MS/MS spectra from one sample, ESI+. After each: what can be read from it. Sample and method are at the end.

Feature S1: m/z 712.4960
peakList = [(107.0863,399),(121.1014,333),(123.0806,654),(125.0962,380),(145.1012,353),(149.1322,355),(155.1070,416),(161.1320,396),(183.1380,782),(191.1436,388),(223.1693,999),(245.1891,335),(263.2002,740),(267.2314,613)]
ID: Ion C39H70NO10+, likely [M+NH4]+ of C39H66O10; structure open. Estimated probability 0.81. RT = 20.2 min.
Peaks: 107.0863 = C8H11+; 121.1014 = C9H13+; 123.0806 = C8H11O+; 125.0962 = C8H13O+; 145.1012 = C11H13+; 149.1322 = C11H17+; 155.1070 = C9H15O2+; 183.1380 = C11H19O2+; 191.1436 = C13H19O+; 223.1693 = C14H23O2+
Chance of each structure for C39H66O10 [M+NH4]+: COC1CC(CC2CCC(C)C(C(C)C(=O)O)O2)OC2(OC(C)(C3CCC(C)(C4OC(C5OC(O)C(C)CC5C)CC4C)O3)CC2C)C1C, p=0.09; COC1CC(C)OC(CCC(C)C(O)C(C)C2OC(=O)C=CC(C)=CCC(O)CC3C=CCC(CC(OC)C(C)C(O)CC(O)C2C)O3)C1, p=0.06; other, p=0.85

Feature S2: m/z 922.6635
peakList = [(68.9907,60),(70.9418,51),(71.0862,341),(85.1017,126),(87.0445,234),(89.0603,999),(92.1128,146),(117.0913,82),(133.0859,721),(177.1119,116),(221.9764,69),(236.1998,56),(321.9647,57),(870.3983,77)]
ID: Ion C45H96NO17+, likely [M+NH4]+ of C45H92O17; structure open. Likely class: Organooxygen compounds. Estimated probability 0.84. RT = 20.2 min.
Peaks: 71.0862 = C5H11+; 85.1017 = C6H13+; 87.0445 = C4H7O2+; 89.0603 = C4H9O2+; 117.0913 = C6H13O2+; 133.0859 = C6H13O3+; 177.1119 = C8H17O4+
Chance of each structure for C45H92O17 [M+NH4]+: CCCCCCCCCCCCCOCCOCCOCCOCCOCCOCCOCCOCCOCCOCCOCCOCCOCCOCCOCCOCCO, p=0.41; CC(C)CCCCCCCCCCOCCOCCOCCOCCOCCOCCOCCOCCOCCOCCOCCOCCOCCOCCOCCOCCO, p=0.03; other, p=0.56

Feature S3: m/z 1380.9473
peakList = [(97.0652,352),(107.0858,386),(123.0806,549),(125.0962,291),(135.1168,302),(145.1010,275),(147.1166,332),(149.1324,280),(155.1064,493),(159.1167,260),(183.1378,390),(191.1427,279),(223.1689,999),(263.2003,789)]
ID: Tentative composition C76H134NO20+. Estimated probability 0.78. RT = 20.9 min.
Peaks: 97.0652 = C6H9O+; 107.0858 = C8H11+; 123.0806 = C8H11O+; 125.0962 = C8H13O+; 135.1168 = C10H15+; 145.1010 = C11H13+; 147.1166 = C11H15+; 149.1324 = C11H17+; 155.1064 = C9H15O2+; 159.1167 = C12H15+; 183.1378 = C11H19O2+

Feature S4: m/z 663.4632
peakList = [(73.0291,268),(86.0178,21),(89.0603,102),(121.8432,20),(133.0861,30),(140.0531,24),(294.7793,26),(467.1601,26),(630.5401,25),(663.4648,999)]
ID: [M+Na]+ of C33H68O11; a weak lead is C13-Alcohol-10-ethoxylate, CCCCCCCCCCCCCOCCOCCOCCOCCOCCOCCOCCOCCOCCOCCO or something close to it. Likely class: Organooxygen compounds. Another ion of the same compound would help confirm this. Estimated probability 0.52. RT = 20.6 min.
Peaks: 73.0291 = C3H5O2+; 89.0603 = C4H9O2+; 133.0861 = C6H13O3+; 663.4648 = C33H68NaO11+ (precursor)

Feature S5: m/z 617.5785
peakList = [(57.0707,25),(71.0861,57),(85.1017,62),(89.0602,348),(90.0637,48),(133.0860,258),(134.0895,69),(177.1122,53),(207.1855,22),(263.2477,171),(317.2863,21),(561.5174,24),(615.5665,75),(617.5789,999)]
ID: By mass alone: 89.0602 C4H9O2+, 85.1017 C6H13+, 71.0861 C5H11+, 57.0707 C4H9+. Often a marker: 89.0602 (polyethylene glycol unit); isomers are possible. RT = 20.9 min

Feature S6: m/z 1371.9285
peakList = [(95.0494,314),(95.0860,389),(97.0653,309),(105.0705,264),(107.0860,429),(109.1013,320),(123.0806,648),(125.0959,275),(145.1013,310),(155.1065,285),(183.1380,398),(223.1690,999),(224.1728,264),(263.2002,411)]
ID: By mass alone: 145.1013 C11H13+, 109.1013 C8H13+, 107.0860 C8H11+, 105.0705 C8H9+, 97.0653 C6H9O+, 95.0860 C7H11+, 95.0494 C6H7O+. RT = 20.9 min

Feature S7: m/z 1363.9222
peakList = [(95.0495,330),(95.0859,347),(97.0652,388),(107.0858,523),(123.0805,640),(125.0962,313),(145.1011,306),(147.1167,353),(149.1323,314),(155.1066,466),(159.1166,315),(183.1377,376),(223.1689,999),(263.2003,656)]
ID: Tentative composition C76H131O20+. Estimated probability 0.75. RT = 20.6 min.
Peaks: 95.0495 = C6H7O+; 95.0859 = C7H11+; 97.0652 = C6H9O+; 107.0858 = C8H11+; 123.0805 = C8H11O+; 125.0962 = C8H13O+; 145.1011 = C11H13+; 147.1167 = C11H15+; 149.1323 = C11H17+; 155.1066 = C9H15O2+; 159.1166 = C12H15+; 183.1377 = C11H19O2+

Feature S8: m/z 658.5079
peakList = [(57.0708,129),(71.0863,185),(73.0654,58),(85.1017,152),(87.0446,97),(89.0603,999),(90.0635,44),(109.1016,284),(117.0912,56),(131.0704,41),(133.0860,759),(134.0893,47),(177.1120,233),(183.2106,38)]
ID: [M+NH4]+ of C33H68O11; a weak lead is C13-Alcohol-10-ethoxylate, CCCCCCCCCCCCCOCCOCCOCCOCCOCCOCCOCCOCCOCCOCCO or something close to it. Likely class: Organooxygen compounds. Estimated probability 0.52. RT = 20.9 min.
Peaks: 57.0708 = C4H9+; 71.0863 = C5H11+; 73.0654 = C4H9O+; 85.1017 = C6H13+; 87.0446 = C4H7O2+; 89.0603 = C4H9O2+; 109.1016 = C8H13+; 117.0912 = C6H13O2+; 131.0704 = C6H11O3+; 133.0860 = C6H13O3+; 177.1120 = C8H17O4+
Chance of each structure for C33H68O11 [M+NH4]+: C13-Alcohol-10-ethoxylate, CCCCCCCCCCCCCOCCOCCOCCOCCOCCOCCOCCOCCOCCOCCO, p=0.38; CC(C)CCCCCCCCCCOCCOCCOCCOCCOCCOCCOCCOCCOCCOCCO, p=0.04; other, p=0.58

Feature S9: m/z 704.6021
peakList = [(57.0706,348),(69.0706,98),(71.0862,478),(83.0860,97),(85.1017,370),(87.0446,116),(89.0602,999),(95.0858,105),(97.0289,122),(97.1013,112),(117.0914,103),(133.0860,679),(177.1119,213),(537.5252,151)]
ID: Ion C40H82NO8+, likely [M+NH4]+ of C40H78O8; structure open. Estimated probability 0.78. RT = 20.6 min.
Peaks: 57.0706 = C4H9+; 69.0706 = C5H9+; 71.0862 = C5H11+; 83.0860 = C6H11+; 85.1017 = C6H13+; 87.0446 = C4H7O2+; 95.0858 = C7H11+; 97.0289 = C5H5O2+; 97.1013 = C7H13+; 117.0914 = C6H13O2+; 537.5252 = C35H69O3+

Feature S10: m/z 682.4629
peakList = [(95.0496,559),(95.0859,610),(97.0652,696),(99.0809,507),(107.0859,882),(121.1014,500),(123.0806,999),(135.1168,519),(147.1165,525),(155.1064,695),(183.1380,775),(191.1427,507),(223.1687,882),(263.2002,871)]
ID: By mass alone: 135.1168 C10H15+, 121.1014 C9H13+, 107.0859 C8H11+, 99.0809 C6H11O+, 97.0652 C6H9O+, 95.0859 C7H11+, 95.0496 C6H7O+. RT = 20.8 min

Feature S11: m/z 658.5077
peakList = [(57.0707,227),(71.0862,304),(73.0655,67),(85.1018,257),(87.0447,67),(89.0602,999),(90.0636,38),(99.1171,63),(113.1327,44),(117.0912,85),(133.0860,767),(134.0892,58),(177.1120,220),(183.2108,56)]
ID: [M+NH4]+ of C33H68O11; a weak lead is C13-Alcohol-10-ethoxylate, CCCCCCCCCCCCCOCCOCCOCCOCCOCCOCCOCCOCCOCCOCCO or something close to it. Likely class: Organooxygen compounds. Estimated probability 0.52. RT = 20.5 min.
Peaks: 57.0707 = C4H9+; 71.0862 = C5H11+; 73.0655 = C4H9O+; 85.1018 = C6H13+; 87.0447 = C4H7O2+; 89.0602 = C4H9O2+; 99.1171 = C7H15+; 113.1327 = C8H17+; 117.0912 = C6H13O2+; 133.0860 = C6H13O3+; 177.1120 = C8H17O4+; 183.2108 = C13H27+
Chance of each structure for C33H68O11 [M+NH4]+: C13-Alcohol-10-ethoxylate, CCCCCCCCCCCCCOCCOCCOCCOCCOCCOCCOCCOCCOCCOCCO, p=0.38; CC(C)CCCCCCCCCCOCCOCCOCCOCCOCCOCCOCCOCCOCCOCCO, p=0.04; other, p=0.58

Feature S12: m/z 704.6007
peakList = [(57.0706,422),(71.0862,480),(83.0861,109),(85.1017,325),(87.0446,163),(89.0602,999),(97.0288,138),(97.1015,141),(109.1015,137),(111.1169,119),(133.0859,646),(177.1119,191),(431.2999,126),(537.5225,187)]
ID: Ion C40H82NO8+, likely [M+NH4]+ of C40H78O8; structure open. Estimated probability 0.78. RT = 20.2 min.
Peaks: 57.0706 = C4H9+; 71.0862 = C5H11+; 83.0861 = C6H11+; 85.1017 = C6H13+; 87.0446 = C4H7O2+; 97.0288 = C5H5O2+; 97.1015 = C7H13+; 109.1015 = C8H13+; 111.1169 = C8H15+

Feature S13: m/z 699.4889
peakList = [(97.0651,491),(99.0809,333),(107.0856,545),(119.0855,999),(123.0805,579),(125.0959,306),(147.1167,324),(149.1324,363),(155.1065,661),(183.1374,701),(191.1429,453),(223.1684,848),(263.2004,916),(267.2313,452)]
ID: By mass alone: 149.1324 C11H17+, 147.1167 C11H15+, 119.0855 C9H11+, 107.0856 C8H11+, 99.0809 C6H11O+, 97.0651 C6H9O+. RT = 20.8 min

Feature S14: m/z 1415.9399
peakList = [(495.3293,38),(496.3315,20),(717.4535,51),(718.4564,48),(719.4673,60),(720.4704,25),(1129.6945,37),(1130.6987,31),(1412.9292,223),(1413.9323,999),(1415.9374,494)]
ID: Ion C78H134NaO20+, likely [M+Na]+ of C78H134O20; structure open. What was isolated is the M+2 isotope of that ion. Estimated probability 0.74. RT = 20.9 min

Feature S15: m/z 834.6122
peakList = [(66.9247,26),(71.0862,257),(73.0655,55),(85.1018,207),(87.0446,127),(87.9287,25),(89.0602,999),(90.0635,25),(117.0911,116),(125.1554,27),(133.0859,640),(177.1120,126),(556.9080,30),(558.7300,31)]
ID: Ion C41H88NO15+, likely [M+NH4]+ of C41H84O15; structure open. Likely class: Organooxygen compounds. Estimated probability 0.81. RT = 20.9 min.
Peaks: 71.0862 = C5H11+; 73.0655 = C4H9O+; 85.1018 = C6H13+; 87.0446 = C4H7O2+; 89.0602 = C4H9O2+; 117.0911 = C6H13O2+; 133.0859 = C6H13O3+; 177.1120 = C8H17O4+
Chance of each structure for C41H84O15 [M+NH4]+: CCCCCCCCCCCCCOCCOCCOCCOCCOCCOCCOCCOCCOCCOCCOCCOCCOCCOCCO, p=0.28; CC(C)CCCCCCCCCCOCCOCCOCCOCCOCCOCCOCCOCCOCCOCCOCCOCCOCCOCCO, p=0.06; other, p=0.66

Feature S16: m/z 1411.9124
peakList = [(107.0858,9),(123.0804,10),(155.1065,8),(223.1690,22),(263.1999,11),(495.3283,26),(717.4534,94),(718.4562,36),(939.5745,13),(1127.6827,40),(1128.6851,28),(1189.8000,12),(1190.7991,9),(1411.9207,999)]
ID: Tentative composition C78H132NaO20+. RT = 20.5 min

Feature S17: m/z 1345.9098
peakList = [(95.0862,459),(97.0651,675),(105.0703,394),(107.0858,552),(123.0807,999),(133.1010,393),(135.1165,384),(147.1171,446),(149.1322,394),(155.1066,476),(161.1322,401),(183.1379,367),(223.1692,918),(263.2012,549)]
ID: Tentative composition C76H129O19+. Estimated probability 0.53. RT = 20.5 min.
Peaks: 95.0862 = C7H11+; 97.0651 = C6H9O+; 105.0703 = C8H9+; 107.0858 = C8H11+; 123.0807 = C8H11O+; 133.1010 = C10H13+; 135.1165 = C10H15+; 147.1171 = C11H15+; 149.1322 = C11H17+; 155.1066 = C9H15O2+; 161.1322 = C12H17+; 183.1379 = C11H19O2+; 223.1692 = C14H23O2+; 263.2012 = C17H27O2+

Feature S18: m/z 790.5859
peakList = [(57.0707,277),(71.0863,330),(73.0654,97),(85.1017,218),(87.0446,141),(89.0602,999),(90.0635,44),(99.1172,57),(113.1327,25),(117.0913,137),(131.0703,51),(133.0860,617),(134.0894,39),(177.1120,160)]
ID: Ion C39H84NO14+, likely [M+NH4]+ of C39H80O14; structure open. Likely class: Organooxygen compounds. Estimated probability 0.90. RT = 20.4 min.
Peaks: 57.0707 = C4H9+; 71.0863 = C5H11+; 73.0654 = C4H9O+; 85.1017 = C6H13+; 87.0446 = C4H7O2+; 89.0602 = C4H9O2+; 99.1172 = C7H15+; 117.0913 = C6H13O2+; 131.0703 = C6H11O3+; 133.0860 = C6H13O3+; 177.1120 = C8H17O4+
Chance of each structure for C39H80O14 [M+NH4]+: CCCCCCCCCCCCCOCCOCCOCCOCCOCCOCCOCCOCCOCCOCCOCCOCCOCCO, p=0.26; CC(C)CCCCCCCCCCOCCOCCOCCOCCOCCOCCOCCOCCOCCOCCOCCOCCOCCO, p=0.05; other, p=0.69

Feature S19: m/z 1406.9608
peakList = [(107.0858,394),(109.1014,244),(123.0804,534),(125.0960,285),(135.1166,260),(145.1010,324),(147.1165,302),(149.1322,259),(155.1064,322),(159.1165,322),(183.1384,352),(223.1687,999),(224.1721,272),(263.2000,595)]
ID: Tentative composition C78H136NO20+. A better scan would help confirm this. Estimated probability 0.81. RT = 20.0 min.
Peaks: 107.0858 = C8H11+; 109.1014 = C8H13+; 123.0804 = C8H11O+; 125.0960 = C8H13O+; 135.1166 = C10H15+; 145.1010 = C11H13+; 147.1165 = C11H15+; 149.1322 = C11H17+; 155.1064 = C9H15O2+; 159.1165 = C12H15+; 183.1384 = C11H19O2+

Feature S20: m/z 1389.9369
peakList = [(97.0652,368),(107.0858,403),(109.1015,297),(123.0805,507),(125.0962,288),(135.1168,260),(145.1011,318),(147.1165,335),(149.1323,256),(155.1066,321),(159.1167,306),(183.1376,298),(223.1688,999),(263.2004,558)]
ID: Tentative composition C78H133O20+. Estimated probability 0.81. RT = 20.0 min.
Peaks: 97.0652 = C6H9O+; 107.0858 = C8H11+; 109.1015 = C8H13+; 123.0805 = C8H11O+; 125.0962 = C8H13O+; 135.1168 = C10H15+; 145.1011 = C11H13+; 147.1165 = C11H15+; 149.1323 = C11H17+; 155.1066 = C9H15O2+; 159.1167 = C12H15+

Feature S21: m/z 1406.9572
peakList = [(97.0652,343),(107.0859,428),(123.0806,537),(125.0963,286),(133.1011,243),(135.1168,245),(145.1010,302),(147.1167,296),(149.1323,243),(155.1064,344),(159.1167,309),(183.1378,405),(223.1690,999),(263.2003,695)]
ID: Tentative composition C78H136NO20+. Estimated probability 0.51. RT = 20.6 min.
Peaks: 97.0652 = C6H9O+; 107.0859 = C8H11+; 123.0806 = C8H11O+; 125.0963 = C8H13O+; 133.1011 = C10H13+; 135.1168 = C10H15+; 145.1010 = C11H13+; 147.1167 = C11H15+; 149.1323 = C11H17+; 155.1064 = C9H15O2+; 159.1167 = C12H15+; 183.1378 = C11H19O2+

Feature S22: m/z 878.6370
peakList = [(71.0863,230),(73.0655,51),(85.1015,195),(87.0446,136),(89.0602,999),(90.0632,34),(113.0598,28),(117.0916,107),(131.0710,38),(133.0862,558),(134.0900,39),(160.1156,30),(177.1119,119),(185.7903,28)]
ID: [M+NH4]+ of C43H88O16; a weak lead is CCCCCCCCCCCCCOCCOCCOCCOCCOCCOCCOCCOCCOCCOCCOCCOCCOCCOCCOCCO or something close to it. Estimated probability 0.51. RT = 20.3 min.
Peaks: 71.0863 = C5H11+; 73.0655 = C4H9O+; 85.1015 = C6H13+; 87.0446 = C4H7O2+; 89.0602 = C4H9O2+; 117.0916 = C6H13O2+; 133.0862 = C6H13O3+; 177.1119 = C8H17O4+
Chance of each structure for C43H88O16 [M+NH4]+: CCCCCCCCCCCCCOCCOCCOCCOCCOCCOCCOCCOCCOCCOCCOCCOCCOCCOCCOCCO, p=0.28; CC(C)CCCCCCCCCCOCCOCCOCCOCCOCCOCCOCCOCCOCCOCCOCCOCCOCCOCCOCCO, p=0.07; other, p=0.65

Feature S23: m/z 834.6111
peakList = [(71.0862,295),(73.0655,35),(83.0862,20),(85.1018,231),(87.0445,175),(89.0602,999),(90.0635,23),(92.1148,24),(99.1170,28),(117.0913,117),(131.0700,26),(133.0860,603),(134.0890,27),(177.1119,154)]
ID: [M+NH4]+ of C41H84O15; a weak lead is CCCCCCCCCCCCCOCCOCCOCCOCCOCCOCCOCCOCCOCCOCCOCCOCCOCCOCCO or something close to it. Likely class: Organooxygen compounds. Estimated probability 0.51. RT = 20.3 min.
Peaks: 71.0862 = C5H11+; 85.1018 = C6H13+; 87.0445 = C4H7O2+; 89.0602 = C4H9O2+; 117.0913 = C6H13O2+; 133.0860 = C6H13O3+; 177.1119 = C8H17O4+
Chance of each structure for C41H84O15 [M+NH4]+: CCCCCCCCCCCCCOCCOCCOCCOCCOCCOCCOCCOCCOCCOCCOCCOCCOCCOCCO, p=0.37; CC(C)CCCCCCCCCCOCCOCCOCCOCCOCCOCCOCCOCCOCCOCCOCCOCCOCCOCCO, p=0.05; other, p=0.58

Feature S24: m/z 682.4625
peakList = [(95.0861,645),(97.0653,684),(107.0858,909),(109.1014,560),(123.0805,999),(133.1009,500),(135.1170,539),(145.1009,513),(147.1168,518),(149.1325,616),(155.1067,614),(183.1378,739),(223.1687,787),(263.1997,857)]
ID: By mass alone: 149.1325 C11H17+, 147.1168 C11H15+, 135.1170 C10H15+, 109.1014 C8H13+, 107.0858 C8H11+, 97.0653 C6H9O+, 95.0861 C7H11+. RT = 20.5 min

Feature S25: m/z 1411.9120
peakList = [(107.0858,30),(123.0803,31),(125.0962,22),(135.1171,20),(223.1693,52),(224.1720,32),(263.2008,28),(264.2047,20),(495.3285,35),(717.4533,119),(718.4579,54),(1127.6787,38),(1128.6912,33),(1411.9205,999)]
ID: Tentative composition C78H132NaO20+. Another ion of the same compound would help confirm this. Estimated probability 0.79. RT = 20.0 min.
Peaks: 107.0858 = C8H11+; 123.0803 = C8H11O+; 125.0962 = C8H13O+; 135.1171 = C10H15+; 223.1693 = C14H23O2+; 263.2008 = C17H27O2+; 495.3285 = C35H43O2+; 1411.9205 = C78H132NaO20+ (precursor)

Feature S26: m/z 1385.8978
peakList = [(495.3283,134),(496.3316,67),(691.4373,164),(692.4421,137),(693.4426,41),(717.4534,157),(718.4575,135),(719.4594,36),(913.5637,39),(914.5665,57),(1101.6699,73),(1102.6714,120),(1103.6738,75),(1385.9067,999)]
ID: Ion C76H130NaO20+, likely [M+Na]+ of C76H130O20; structure open. RT = 20.6 min

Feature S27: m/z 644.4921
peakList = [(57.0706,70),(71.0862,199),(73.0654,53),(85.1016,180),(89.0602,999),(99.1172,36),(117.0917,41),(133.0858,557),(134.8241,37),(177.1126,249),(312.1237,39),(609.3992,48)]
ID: [M+NH4]+ of C32H66O11; a weak lead is CCCCCCCCCCCCOCCOCCOCCOCCOCCOCCOCCOCCOCCOCCO or something close to it. Likely class: Organooxygen compounds. Estimated probability 0.52. RT = 20.1 min.
Peaks: 57.0706 = C4H9+; 71.0862 = C5H11+; 73.0654 = C4H9O+; 85.1016 = C6H13+; 89.0602 = C4H9O2+; 117.0917 = C6H13O2+; 133.0858 = C6H13O3+; 177.1126 = C8H17O4+
Chance of each structure for C32H66O11 [M+NH4]+: CCCCCCCCCCCCOCCOCCOCCOCCOCCOCCOCCOCCOCCOCCO, p=0.52; other, p=0.48

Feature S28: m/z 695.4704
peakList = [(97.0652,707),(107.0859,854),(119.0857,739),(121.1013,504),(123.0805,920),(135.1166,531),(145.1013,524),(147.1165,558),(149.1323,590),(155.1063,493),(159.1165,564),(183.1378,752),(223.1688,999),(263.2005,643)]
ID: By mass alone: 145.1013 C11H13+, 121.1013 C9H13+, 119.0857 C9H11+, 107.0859 C8H11+, 97.0652 C6H9O+. RT = 20.3 min

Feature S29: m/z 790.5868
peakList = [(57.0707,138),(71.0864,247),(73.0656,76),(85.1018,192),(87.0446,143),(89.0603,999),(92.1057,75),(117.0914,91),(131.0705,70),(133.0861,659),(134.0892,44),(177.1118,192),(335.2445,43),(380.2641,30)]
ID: Ion C39H84NO14+, likely [M+NH4]+ of C39H80O14; structure open. Likely class: Organooxygen compounds. Estimated probability 0.88. RT = 21.0 min.
Peaks: 57.0707 = C4H9+; 71.0864 = C5H11+; 73.0656 = C4H9O+; 85.1018 = C6H13+; 87.0446 = C4H7O2+; 89.0603 = C4H9O2+; 117.0914 = C6H13O2+; 131.0705 = C6H11O3+; 133.0861 = C6H13O3+; 177.1118 = C8H17O4+; 335.2445 = C17H35O6+
Chance of each structure for C39H80O14 [M+NH4]+: CCCCCCCCCCCCCOCCOCCOCCOCCOCCOCCOCCOCCOCCOCCOCCOCCOCCO, p=0.26; CC(C)CCCCCCCCCCOCCOCCOCCOCCOCCOCCOCCOCCOCCOCCOCCOCCOCCO, p=0.05; other, p=0.69

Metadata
Organism or sample type: Theonella swinhoei
Acquired on: Q Exactive
Preparation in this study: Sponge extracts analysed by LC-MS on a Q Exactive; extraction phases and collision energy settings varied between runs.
Material: sponge tissue
Study: Theonella swinhoei (white chemotype)
Repository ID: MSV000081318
